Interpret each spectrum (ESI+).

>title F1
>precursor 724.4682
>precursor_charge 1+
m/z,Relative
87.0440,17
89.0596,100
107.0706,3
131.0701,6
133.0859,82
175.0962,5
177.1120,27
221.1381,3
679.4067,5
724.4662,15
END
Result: Ion formula probably C32H70NO16+. It comes off at 10.3 min.
Candidates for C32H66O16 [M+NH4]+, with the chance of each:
  OCCOCCOCCOCCOCCOCCOCCOCCCCOCCOCCOCCOCCOCCOCCOCCO (in silico) 11%
  CCOCCOCCOCCOCCOCCOCCOCCOCCOCCOCCOCCOCCOCCOCCOCCO 4%
  none of these 85%
Fragment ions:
  724.4662 precursor
  177.1120 C8H17O4+
  175.0962 C8H15O4+
  133.0859 C6H13O3+
  131.0701 C6H11O3+
  89.0596 C4H9O2+
  87.0440 C4H7O2+

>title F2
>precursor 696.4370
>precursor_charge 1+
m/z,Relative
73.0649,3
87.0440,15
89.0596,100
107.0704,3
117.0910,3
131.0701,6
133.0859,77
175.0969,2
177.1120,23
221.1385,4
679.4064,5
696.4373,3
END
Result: Likely HO-PEG15-OH, OCCOCCOCCOCCOCCOCCOCCOCCOCCOCCOCCOCCOCCOCCOCCO (C30H62O16, [M+NH4]+). It comes off at 10.3 min.
Candidates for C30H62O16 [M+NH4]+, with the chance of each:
  HO-PEG15-OH, OCCOCCOCCOCCOCCOCCOCCOCCOCCOCCOCCOCCOCCOCCOCCO 89%
  none of these 11%
Fragment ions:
  696.4373 precursor
  177.1120 C8H17O4+ (piece *CCOCCOCCOCCO)
  133.0859 C6H13O3+ (piece *CCOCCOCCO)
  131.0701 C6H11O3+
  89.0596 C4H9O2+ (piece *CCOCCO)
  87.0440 C4H7O2+

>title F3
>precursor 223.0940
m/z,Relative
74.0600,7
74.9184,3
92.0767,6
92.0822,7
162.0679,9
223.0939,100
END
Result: Ion formula probably C10H16NaO4+. Possibly formed in the source. It comes off at 10.3 min.

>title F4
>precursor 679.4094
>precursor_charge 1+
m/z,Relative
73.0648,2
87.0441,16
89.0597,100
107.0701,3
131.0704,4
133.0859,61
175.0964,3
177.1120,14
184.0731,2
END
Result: Likely HO-PEG15-OH, OCCOCCOCCOCCOCCOCCOCCOCCOCCOCCOCCOCCOCCOCCOCCO (C30H62O16, [M+H]+). It comes off at 10.3 min.
Candidates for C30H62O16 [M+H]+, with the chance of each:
  HO-PEG15-OH, OCCOCCOCCOCCOCCOCCOCCOCCOCCOCCOCCOCCOCCOCCOCCO 86%
  none of these 14%
Fragment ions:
  177.1120 C8H17O4+ (piece *CCOCCOCCOCCO)
  133.0859 C6H13O3+ (piece *CCOCCOCCO)
  131.0704 C6H11O3+
  89.0597 C4H9O2+ (piece *CCOCCO)
  87.0441 C4H7O2+

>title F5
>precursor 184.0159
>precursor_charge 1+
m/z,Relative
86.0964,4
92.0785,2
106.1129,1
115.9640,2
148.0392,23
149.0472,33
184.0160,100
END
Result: Likely formula C8H6ClNO2 ([M+H]+, ion C8H7ClNO2+). It comes off at 10.4 min.
Fragment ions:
  184.0160 precursor
  149.0472 C8H7NO2+•
  148.0392 C8H6NO2+ loss of HCl

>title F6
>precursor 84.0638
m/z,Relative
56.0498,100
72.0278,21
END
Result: Likely formula C4H6N2 ([M+H]+, ion C4H7N2+). What was isolated is the M+1 isotope of that ion. It comes off at 10.4 min.

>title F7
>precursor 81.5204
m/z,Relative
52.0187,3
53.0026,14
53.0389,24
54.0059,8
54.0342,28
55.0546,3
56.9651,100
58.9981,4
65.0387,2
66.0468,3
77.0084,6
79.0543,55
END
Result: No confident formula. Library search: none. It comes off at 10.4 min.

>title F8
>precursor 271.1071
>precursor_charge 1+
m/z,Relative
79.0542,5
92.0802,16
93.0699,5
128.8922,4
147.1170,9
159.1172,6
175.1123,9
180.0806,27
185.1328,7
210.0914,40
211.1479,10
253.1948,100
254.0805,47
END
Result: Ion formula probably C15H15N2O3+. Another ion of the same compound would help confirm this. It comes off at 10.5 min.

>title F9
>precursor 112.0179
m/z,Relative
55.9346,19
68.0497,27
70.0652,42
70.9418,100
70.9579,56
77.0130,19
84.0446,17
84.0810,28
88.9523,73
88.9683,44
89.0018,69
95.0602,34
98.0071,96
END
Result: Likely inorganic or metal-containing ion. It comes off at 10.5 min.

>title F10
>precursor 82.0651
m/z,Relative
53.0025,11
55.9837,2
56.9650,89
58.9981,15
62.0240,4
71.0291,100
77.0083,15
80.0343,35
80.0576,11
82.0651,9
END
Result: Composition C5H8N+; not identified further. Another ion of the same compound would help confirm this. Much of the strong signal is not assigned to this ion. It comes off at 10.5 min.

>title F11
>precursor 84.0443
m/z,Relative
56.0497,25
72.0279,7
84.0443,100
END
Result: Likely formula C4H5NO ([M+H]+, ion C4H6NO+). This scan alone may not settle the call. It comes off at 10.5 min.
Fragment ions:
  84.0443 precursor
  56.0497 C3H6N+ loss of CO

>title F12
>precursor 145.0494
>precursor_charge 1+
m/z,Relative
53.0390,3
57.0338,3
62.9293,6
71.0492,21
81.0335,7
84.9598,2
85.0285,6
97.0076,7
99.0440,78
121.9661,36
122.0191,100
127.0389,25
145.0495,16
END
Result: Composition C6H9O4+; not identified further. It comes off at 10.5 min.

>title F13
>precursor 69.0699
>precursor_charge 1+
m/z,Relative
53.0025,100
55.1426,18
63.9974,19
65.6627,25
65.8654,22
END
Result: Ion formula probably C5H9+. This scan alone may not settle the call. It comes off at 10.6 min.

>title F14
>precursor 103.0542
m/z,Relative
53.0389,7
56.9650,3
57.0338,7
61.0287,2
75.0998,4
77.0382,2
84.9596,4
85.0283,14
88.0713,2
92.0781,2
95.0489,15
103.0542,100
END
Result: Composition C8H7+; not identified further. It comes off at 10.6 min.

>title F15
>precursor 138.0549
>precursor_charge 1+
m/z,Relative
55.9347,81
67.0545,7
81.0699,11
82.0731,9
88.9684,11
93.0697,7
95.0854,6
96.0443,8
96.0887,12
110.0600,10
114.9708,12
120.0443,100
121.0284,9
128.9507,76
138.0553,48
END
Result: Composition C7H8NO2+; not identified further. It comes off at 10.6 min.

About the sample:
Organism or sample type: Homo sapiens
Method: LC-MS/MS positive, data-dependent MS2 setting IE1
Material: cord serum
Project: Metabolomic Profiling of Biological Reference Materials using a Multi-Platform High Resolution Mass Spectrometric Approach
